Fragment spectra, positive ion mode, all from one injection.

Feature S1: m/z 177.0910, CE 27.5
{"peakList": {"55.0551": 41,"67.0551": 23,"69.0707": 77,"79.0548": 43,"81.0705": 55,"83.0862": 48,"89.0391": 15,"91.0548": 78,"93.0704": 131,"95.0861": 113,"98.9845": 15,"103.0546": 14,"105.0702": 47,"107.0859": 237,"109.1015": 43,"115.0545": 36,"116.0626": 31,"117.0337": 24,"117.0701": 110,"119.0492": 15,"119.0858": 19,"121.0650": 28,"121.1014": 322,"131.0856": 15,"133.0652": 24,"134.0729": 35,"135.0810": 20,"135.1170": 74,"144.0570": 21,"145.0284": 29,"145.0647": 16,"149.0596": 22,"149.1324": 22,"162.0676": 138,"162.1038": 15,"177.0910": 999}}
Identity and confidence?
Ion formula probably C11H13O2+. The call may need more than this one scan.
Fragment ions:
- 55.0551 C4H7+ loss of C7H6O2
- 67.0551 C5H7+ loss of C6H6O2
- 69.0707 C5H9+ loss of C6H4O2
- 79.0548 C6H7+ loss of C5H6O2
- 81.0705 C6H9+ loss of C5H4O2
- 89.0391 C7H5+ loss of C4H8O2
- 91.0548 C7H7+ loss of C4H6O2
- 93.0704 C7H9+ loss of C4H4O2
- 95.0861 C7H11+ loss of C4H2O2
- 103.0546 C8H7+ loss of C3H6O2
- 105.0702 C8H9+ loss of C3H4O2
- 107.0859 C8H11+ loss of C3H2O2
- 115.0545 C9H7+ loss of C2H6O2
- 117.0337 C8H5O+ loss of C3H8O
- 117.0701 C9H9+ loss of C2H4O2
- 119.0492 C8H7O+ loss of C3H6O
- 119.0858 C9H11+ loss of C2H2O2
- 121.0650 C8H9O+ loss of C3H4O
- 121.1014 C9H13+ loss of C2O2
- 131.0856 C10H11+ loss of CH2O2
- 133.0652 C9H9O+ loss of C2H4O
- 134.0729 C9H10O+•
- 135.0810 C9H11O+ loss of C2H2O
- 145.0647 C10H9O+ loss of CH4O
- 149.0596 C9H9O2+ loss of C2H4
- 162.0676 C10H10O2+•
- 177.0910 C11H13O2+ precursor

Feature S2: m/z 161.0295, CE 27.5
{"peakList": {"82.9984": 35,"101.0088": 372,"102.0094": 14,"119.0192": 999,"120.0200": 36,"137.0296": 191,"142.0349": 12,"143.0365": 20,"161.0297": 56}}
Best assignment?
Reads as magnesium adduct ion (MgC4H9O5+).

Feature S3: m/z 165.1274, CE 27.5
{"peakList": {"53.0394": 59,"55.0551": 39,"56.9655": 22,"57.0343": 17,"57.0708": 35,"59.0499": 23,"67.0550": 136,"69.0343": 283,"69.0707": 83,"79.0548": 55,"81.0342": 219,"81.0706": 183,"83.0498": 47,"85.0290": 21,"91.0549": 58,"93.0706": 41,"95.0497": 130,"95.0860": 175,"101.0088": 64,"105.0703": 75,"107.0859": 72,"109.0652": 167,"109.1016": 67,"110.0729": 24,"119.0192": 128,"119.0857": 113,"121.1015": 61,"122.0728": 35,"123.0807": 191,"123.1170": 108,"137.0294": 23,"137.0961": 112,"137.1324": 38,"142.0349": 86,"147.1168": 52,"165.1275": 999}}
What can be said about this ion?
Ion C11H17O+, likely [M+H]+ of C11H16O; structure open.
Fragment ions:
- 53.0394 C4H5+ loss of C7H12O
- 55.0551 C4H7+ loss of C7H10O
- 57.0343 C3H5O+ loss of C8H12
- 57.0708 C4H9+ loss of C7H8O
- 59.0499 C3H7O+ loss of C8H10
- 67.0550 C5H7+ loss of C6H10O
- 69.0343 C4H5O+ loss of C7H12
- 69.0707 C5H9+ loss of C6H8O
- 79.0548 C6H7+ loss of C5H10O
- 81.0342 C5H5O+ loss of C6H12
- 81.0706 C6H9+ loss of C5H8O
- 83.0498 C5H7O+ loss of C6H10
- 91.0549 C7H7+ loss of C4H10O
- 93.0706 C7H9+ loss of C4H8O
- 95.0497 C6H7O+ loss of C5H10
- 95.0860 C7H11+ loss of C4H6O
- 105.0703 C8H9+ loss of C3H8O
- 107.0859 C8H11+ loss of C3H6O
- 109.0652 C7H9O+ loss of C4H8
- 109.1016 C8H13+ loss of C3H4O
- 119.0857 C9H11+ loss of C2H6O
- 121.1015 C9H13+ loss of C2H4O
- 122.0728 C8H10O+•
- 123.0807 C8H11O+ loss of C3H6
- 123.1170 C9H15+ loss of C2H2O
- 137.0961 C9H13O+ loss of C2H4
- 137.1324 C10H17+ loss of CO
- 147.1168 C11H15+ loss of H2O
- 165.1275 C11H17O+ precursor

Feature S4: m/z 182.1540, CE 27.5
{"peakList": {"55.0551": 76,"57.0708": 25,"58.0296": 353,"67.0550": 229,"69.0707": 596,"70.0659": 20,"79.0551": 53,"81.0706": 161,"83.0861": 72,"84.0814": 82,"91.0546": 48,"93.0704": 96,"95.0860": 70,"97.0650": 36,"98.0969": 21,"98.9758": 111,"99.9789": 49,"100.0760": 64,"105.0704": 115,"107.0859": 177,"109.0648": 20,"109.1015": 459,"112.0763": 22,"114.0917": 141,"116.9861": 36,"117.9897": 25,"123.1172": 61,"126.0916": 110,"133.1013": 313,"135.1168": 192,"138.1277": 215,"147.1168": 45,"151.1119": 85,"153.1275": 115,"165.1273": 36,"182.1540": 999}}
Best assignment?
Ion C11H20NO+, likely [M+H]+ of C11H19NO; structure open.
Fragment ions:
- 55.0551 C4H7+ loss of C7H13NO
- 57.0708 C4H9+ loss of C7H11NO
- 58.0296 C2H4NO+ loss of C9H16
- 67.0550 C5H7+ loss of C6H13NO
- 69.0707 C5H9+ loss of C6H11NO
- 79.0551 C6H7+ loss of C5H13NO
- 81.0706 C6H9+ loss of C5H11NO
- 83.0861 C6H11+ loss of C5H9NO
- 84.0814 C5H10N+ loss of C6H10O
- 91.0546 C7H7+ loss of C4H13NO
- 93.0704 C7H9+ loss of C4H11NO
- 95.0860 C7H11+ loss of C4H9NO
- 97.0650 C6H9O+ loss of C5H11N
- 100.0760 C5H10NO+ loss of C6H10
- 105.0704 C8H9+ loss of C3H11NO
- 107.0859 C8H11+ loss of C3H9NO
- 109.1015 C8H13+ loss of C3H7NO
- 114.0917 C6H12NO+ loss of C5H8
- 123.1172 C9H15+ loss of C2H5NO
- 126.0916 C7H12NO+ loss of C4H8
- 133.1013 C10H13+ loss of CH7NO
- 135.1168 C10H15+ loss of CH5NO
- 138.1277 C9H16N+ loss of C2H4O
- 147.1168 C11H15+ loss of H2O + NH3
- 151.1119 C10H15O+ loss of CH5N
- 153.1275 C10H17O+ loss of CH3N
- 165.1273 C11H17O+ loss of NH3
- 182.1540 C11H20NO+ precursor

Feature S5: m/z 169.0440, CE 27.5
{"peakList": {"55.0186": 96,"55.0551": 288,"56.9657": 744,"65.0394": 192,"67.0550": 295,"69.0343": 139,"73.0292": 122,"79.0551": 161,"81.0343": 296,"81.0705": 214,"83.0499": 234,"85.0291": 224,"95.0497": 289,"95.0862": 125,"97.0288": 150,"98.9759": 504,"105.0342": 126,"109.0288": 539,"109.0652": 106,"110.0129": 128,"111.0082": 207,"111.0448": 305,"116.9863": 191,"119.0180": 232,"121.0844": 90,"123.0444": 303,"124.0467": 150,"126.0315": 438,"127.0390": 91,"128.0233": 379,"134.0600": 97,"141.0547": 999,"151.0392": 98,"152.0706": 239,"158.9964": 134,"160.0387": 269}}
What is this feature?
By mass alone: 109.0652 C7H9O+, 95.0497 C6H7O+.

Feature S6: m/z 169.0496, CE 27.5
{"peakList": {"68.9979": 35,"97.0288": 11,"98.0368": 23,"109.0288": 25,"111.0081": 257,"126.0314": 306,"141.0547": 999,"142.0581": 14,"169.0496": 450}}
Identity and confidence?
[M+H]+ of C8H8O4; best candidate, uncertain: 2,6-Dimethoxyquinone, COC1=CC(=O)C=C(OC)C1=O. Class: Organooxygen compounds.
Fragment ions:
- 111.0081 C5H3O3+ loss of C3H6O
- 126.0314 C6H6O3+•
- 141.0547 C7H9O3+ loss of CO
- 169.0496 C8H9O4+ precursor
Chance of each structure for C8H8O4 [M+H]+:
- 2,6-Dimethoxyquinone, COC1=CC(=O)C=C(OC)C1=O: 58%
- 2,5-Dimethoxy-1,4-benzoquinone, COC1=CC(=O)C(OC)=CC1=O: 14%
- 4,5-dimethoxycyclohexa-3,5-diene-1,2-dione, COC1=CC(=O)C(=O)C=C1OC: 5%
- 3,5-dimethoxycyclohexa-3,5-diene-1,2-dione, COC1=CC(=O)C(=O)C(OC)=C1: 4%
- something else: 19%

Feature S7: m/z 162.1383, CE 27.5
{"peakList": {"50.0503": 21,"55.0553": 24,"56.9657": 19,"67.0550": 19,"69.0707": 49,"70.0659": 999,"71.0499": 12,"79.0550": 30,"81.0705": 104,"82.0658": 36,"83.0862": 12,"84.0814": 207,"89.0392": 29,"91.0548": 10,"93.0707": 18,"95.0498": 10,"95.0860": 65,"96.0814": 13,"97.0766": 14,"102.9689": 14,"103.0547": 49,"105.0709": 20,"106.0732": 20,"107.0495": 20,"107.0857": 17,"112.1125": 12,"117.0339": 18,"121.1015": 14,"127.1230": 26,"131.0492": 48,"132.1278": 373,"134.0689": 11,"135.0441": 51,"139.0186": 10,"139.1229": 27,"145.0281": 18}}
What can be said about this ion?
Precursor loses CH2O to 132.1278.

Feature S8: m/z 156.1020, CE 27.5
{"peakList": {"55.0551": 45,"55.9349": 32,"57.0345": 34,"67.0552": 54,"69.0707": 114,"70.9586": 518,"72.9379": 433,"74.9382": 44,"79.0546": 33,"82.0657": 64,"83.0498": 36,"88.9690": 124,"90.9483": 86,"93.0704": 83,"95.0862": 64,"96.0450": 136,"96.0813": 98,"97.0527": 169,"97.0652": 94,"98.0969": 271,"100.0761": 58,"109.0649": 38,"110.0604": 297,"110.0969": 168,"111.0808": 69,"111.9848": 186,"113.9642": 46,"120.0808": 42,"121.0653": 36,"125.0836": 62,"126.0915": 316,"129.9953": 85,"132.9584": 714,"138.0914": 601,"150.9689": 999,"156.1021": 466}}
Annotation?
Ion formula C8H14NO2+; adduct and structure open. Much of the strong signal is not assigned to this ion.

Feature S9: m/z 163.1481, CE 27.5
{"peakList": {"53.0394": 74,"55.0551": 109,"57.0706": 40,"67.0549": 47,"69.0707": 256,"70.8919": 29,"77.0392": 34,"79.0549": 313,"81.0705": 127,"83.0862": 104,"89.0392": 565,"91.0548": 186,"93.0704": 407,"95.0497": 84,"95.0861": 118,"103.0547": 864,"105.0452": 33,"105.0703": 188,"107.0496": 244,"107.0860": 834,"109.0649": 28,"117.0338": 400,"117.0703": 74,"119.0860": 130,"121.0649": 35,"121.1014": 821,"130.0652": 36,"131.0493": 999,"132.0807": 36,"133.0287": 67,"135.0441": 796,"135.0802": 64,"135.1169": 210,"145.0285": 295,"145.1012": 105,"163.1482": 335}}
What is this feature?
Ion formula C12H19+; adduct and structure open.

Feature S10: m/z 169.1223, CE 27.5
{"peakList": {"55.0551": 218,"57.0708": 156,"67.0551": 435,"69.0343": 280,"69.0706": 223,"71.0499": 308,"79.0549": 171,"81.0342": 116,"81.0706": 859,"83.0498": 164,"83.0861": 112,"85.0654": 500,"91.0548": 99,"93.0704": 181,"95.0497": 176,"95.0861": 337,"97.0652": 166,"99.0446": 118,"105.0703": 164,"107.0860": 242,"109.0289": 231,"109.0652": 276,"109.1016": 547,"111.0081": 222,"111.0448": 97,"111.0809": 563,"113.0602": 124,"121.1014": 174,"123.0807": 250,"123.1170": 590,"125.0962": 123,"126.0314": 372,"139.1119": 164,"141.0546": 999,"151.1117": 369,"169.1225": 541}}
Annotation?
Ion formula C10H17O2+; adduct and structure open.
Fragment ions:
- 55.0551 C4H7+ loss of C6H10O2
- 57.0708 C4H9+ loss of C6H8O2
- 67.0551 C5H7+ loss of C5H10O2
- 69.0343 C4H5O+ loss of C6H12O
- 69.0706 C5H9+ loss of C5H8O2
- 71.0499 C4H7O+ loss of C6H10O
- 79.0549 C6H7+ loss of C4H10O2
- 81.0342 C5H5O+ loss of C5H12O
- 81.0706 C6H9+ loss of C4H8O2
- 83.0498 C5H7O+ loss of C5H10O
- 83.0861 C6H11+ loss of C4H6O2
- 85.0654 C5H9O+ loss of C5H8O
- 91.0548 C7H7+ loss of C3H10O2
- 93.0704 C7H9+ loss of C3H8O2
- 95.0497 C6H7O+ loss of C4H10O
- 95.0861 C7H11+ loss of C3H6O2
- 97.0652 C6H9O+ loss of C4H8O
- 99.0446 C5H7O2+ loss of C5H10
- 105.0703 C8H9+ loss of C2H8O2
- 107.0860 C8H11+ loss of C2H6O2
- 109.0652 C7H9O+ loss of C3H8O
- 109.1016 C8H13+ loss of C2H4O2
- 111.0448 C6H7O2+ loss of C4H10
- 111.0809 C7H11O+ loss of C3H6O
- 113.0602 C6H9O2+ loss of C4H8
- 121.1014 C9H13+ loss of CH4O2
- 123.0807 C8H11O+ loss of C2H6O
- 123.1170 C9H15+ loss of CH2O2
- 125.0962 C8H13O+ loss of C2H4O
- 139.1119 C9H15O+ loss of CH2O
- 151.1117 C10H15O+ loss of H2O
- 169.1225 C10H17O2+ precursor

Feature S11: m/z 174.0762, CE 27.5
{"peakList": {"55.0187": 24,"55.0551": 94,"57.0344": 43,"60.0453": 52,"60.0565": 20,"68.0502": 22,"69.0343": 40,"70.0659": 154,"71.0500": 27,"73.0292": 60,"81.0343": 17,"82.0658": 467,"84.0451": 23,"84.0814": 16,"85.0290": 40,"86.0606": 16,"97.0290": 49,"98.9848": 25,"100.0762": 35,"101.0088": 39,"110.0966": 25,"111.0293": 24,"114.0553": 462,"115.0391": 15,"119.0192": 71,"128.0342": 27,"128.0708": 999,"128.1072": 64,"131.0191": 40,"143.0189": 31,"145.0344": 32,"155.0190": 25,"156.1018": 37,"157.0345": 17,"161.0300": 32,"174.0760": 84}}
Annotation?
Ion C7H12NO4+, likely [M+H]+ of C7H11NO4; structure open.
Fragment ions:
- 55.0551 C4H7+ loss of C3H5NO4
- 57.0344 C3H5O+ loss of C4H7NO3
- 60.0453 C2H6NO+ loss of C5H6O3
- 69.0343 C4H5O+ loss of C3H7NO3
- 70.0659 C4H8N+ loss of C3H4O4
- 73.0292 C3H5O2+ loss of C4H7NO2
- 82.0658 C5H8N+ loss of C2H4O4
- 85.0290 C4H5O2+ loss of C3H7NO2
- 97.0290 C5H5O2+ loss of C2H7NO2
- 114.0553 C5H8NO2+ loss of C2H4O2
- 128.0708 C6H10NO2+ loss of CH2O2
- 174.0760 C7H12NO4+ precursor

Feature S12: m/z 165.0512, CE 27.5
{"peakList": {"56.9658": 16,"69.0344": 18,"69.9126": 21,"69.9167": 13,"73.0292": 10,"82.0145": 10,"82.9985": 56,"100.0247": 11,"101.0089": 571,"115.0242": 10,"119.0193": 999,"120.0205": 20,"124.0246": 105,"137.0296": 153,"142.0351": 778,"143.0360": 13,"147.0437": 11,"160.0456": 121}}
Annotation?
Reads as magnesium adduct ion (MgC6H9N2O2+).

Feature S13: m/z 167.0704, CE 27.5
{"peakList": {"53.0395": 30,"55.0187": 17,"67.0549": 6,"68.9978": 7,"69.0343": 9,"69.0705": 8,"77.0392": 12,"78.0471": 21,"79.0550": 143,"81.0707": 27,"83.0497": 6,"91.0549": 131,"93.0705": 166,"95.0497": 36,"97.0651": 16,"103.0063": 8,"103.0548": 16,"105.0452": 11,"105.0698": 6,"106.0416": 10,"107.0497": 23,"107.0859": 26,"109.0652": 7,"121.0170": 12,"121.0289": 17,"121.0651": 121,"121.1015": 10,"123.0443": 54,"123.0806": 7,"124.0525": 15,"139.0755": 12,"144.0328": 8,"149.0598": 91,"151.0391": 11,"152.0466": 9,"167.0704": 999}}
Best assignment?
Ion C9H11O3+, likely [M+H]+ of C9H10O3; structure open.
Fragment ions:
- 53.0395 C4H5+ loss of C5H6O3
- 55.0187 C3H3O+ loss of C6H8O2
- 68.9978 C3HO2+ loss of C6H10O
- 69.0343 C4H5O+ loss of C5H6O2
- 69.0705 C5H9+ loss of C4H2O3
- 77.0392 C6H5+ loss of C3H6O3
- 78.0471 C6H6+•
- 79.0550 C6H7+ loss of C3H4O3
- 81.0707 C6H9+ loss of C3H2O3
- 91.0549 C7H7+ loss of C2H4O3
- 93.0705 C7H9+ loss of C2H2O3
- 95.0497 C6H7O+ loss of C3H4O2
- 97.0651 C6H9O+ loss of C3H2O2
- 103.0548 C8H7+ loss of CH2O2 + H2O
- 107.0497 C7H7O+ loss of C2H4O2
- 109.0652 C7H9O+ loss of C2H2O2
- 121.0289 C7H5O2+ loss of C2H6O
- 121.0651 C8H9O+ loss of CH2O2
- 123.0443 C7H7O2+ loss of C2H4O
- 123.0806 C8H11O+ loss of CO2
- 139.0755 C8H11O2+ loss of CO
- 149.0598 C9H9O2+ loss of H2O
- 151.0391 C8H7O3+ loss of CH4
- 167.0704 C9H11O3+ precursor

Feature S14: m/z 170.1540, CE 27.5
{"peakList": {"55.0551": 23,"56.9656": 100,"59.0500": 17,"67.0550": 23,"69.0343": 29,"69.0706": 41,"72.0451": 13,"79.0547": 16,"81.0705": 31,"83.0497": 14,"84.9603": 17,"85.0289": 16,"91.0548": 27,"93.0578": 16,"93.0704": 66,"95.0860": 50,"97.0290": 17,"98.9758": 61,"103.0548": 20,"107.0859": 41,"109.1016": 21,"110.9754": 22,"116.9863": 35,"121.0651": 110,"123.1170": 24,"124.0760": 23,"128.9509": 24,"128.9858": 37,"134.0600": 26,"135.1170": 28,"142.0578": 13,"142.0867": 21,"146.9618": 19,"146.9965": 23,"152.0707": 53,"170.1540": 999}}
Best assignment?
Ion C10H20NO+, likely [M+H]+ of C10H19NO; structure open.

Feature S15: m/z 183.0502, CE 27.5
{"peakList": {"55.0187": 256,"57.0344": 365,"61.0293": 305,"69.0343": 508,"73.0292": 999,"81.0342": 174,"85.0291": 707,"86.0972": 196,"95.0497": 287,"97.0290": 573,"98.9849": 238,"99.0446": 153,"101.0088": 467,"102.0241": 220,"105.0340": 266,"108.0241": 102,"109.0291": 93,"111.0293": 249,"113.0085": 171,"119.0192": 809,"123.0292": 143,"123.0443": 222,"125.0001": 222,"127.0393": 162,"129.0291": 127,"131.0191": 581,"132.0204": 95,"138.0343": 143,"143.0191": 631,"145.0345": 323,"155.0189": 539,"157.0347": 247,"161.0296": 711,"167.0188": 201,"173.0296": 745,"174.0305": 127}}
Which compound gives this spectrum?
Precursor loses C2H4 to 155.0189, C2H4O2 to 123.0292.

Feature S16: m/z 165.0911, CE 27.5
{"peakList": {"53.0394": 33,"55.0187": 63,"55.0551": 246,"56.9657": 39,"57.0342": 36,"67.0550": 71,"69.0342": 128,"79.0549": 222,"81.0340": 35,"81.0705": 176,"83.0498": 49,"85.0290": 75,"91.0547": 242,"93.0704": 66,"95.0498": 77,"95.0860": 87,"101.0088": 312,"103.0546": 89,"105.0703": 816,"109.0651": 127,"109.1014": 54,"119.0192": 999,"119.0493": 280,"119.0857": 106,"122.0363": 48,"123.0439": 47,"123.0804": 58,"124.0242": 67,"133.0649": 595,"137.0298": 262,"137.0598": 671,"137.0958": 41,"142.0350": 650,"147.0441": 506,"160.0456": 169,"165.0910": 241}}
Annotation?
Ion C10H13O2+, likely [M+H]+ of C10H12O2; structure open.
Fragment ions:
- 55.0187 C3H3O+ loss of C7H10O
- 55.0551 C4H7+ loss of C6H6O2
- 67.0550 C5H7+ loss of C5H6O2
- 69.0342 C4H5O+ loss of C6H8O
- 79.0549 C6H7+ loss of C4H6O2
- 81.0705 C6H9+ loss of C4H4O2
- 83.0498 C5H7O+ loss of C5H6O
- 85.0290 C4H5O2+ loss of C6H8
- 91.0547 C7H7+ loss of C3H6O2
- 93.0704 C7H9+ loss of C3H4O2
- 95.0498 C6H7O+ loss of C4H6O
- 95.0860 C7H11+ loss of C3H2O2
- 103.0546 C8H7+ loss of C2H6O2
- 105.0703 C8H9+ loss of C2H4O2
- 109.0651 C7H9O+ loss of C3H4O
- 109.1014 C8H13+ loss of C2O2
- 119.0493 C8H7O+ loss of C2H6O
- 119.0857 C9H11+ loss of CH2O2
- 123.0439 C7H7O2+ loss of C3H6
- 123.0804 C8H11O+ loss of C2H2O
- 133.0649 C9H9O+ loss of CH4O
- 137.0598 C8H9O2+ loss of C2H4
- 137.0958 C9H13O+ loss of CO
- 165.0910 C10H13O2+ precursor

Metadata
Species named by the depositors: Ilex latifolia
Instrument: Q Exactive
Study: Reference metabolome of Ilex latifolia, several tissues, redundant spectra removed
